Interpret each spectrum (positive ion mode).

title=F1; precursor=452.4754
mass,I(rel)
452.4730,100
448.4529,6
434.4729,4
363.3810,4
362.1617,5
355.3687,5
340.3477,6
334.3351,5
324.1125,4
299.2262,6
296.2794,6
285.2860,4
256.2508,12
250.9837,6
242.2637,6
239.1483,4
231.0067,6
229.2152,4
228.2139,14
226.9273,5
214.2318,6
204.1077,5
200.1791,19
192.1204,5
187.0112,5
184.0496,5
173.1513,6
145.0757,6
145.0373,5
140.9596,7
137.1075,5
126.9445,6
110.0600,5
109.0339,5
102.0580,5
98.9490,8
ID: Low-mass fragments fit 145.0757 C9H9N2+, 137.1075 C8H13N2+. Formula: undetermined. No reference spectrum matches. Elutes at 7.1 min.

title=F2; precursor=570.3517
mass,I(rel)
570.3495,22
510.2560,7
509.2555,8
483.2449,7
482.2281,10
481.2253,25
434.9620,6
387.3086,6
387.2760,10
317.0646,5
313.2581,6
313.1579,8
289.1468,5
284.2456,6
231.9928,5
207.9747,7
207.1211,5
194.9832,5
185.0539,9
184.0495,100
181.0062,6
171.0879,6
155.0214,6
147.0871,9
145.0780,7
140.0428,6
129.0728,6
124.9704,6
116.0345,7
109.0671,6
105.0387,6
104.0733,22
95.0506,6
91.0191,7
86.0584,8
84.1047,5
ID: Low-mass fragments fit 116.0345 C4H6NO3+. Formula: undetermined. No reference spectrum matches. Elutes at 5.5 min.

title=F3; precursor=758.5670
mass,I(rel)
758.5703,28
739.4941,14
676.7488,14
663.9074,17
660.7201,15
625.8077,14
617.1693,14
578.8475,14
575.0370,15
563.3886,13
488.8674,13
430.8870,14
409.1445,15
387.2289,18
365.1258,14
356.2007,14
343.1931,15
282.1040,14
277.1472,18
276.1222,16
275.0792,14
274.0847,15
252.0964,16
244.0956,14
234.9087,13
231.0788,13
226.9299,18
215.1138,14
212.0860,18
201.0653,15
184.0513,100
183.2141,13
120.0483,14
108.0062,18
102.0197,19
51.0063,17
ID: Low-mass fragments fit 102.0197 C3H4NO3+. Formula: undetermined. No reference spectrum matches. Elutes at 8.0 min.

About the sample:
Species: Homo sapiens
Instrument: maXis
Preparation in this study: Sputum thawed, extracted with ethyl acetate/methanol or ethanol, diluted in methanol with ampicillin standard; UPLC Kinetex C18 column, 0.1% formic acid water/acetonitrile gradient, Bruker maXis impact qTOF.
Run details: material: sputum; method: C18 reversed-phase, positive ESI, maXis qTOF
Study: Cross Sectional CF Sputum Samples
